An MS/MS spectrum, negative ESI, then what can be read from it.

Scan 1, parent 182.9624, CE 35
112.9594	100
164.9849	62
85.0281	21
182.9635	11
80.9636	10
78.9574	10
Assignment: Likely inorganic or metal-containing ion. (p = 0.80). Retention time: 551 s.

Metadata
Organism: Homo sapiens
Acquired on: Thermo Q Exactive Orbitrap
Time: day 3
Treatment: IL-2 and IL-15 stimulation
Material: primary NK cells from blood
Project: Primary human and mouse NK cell metabolomics
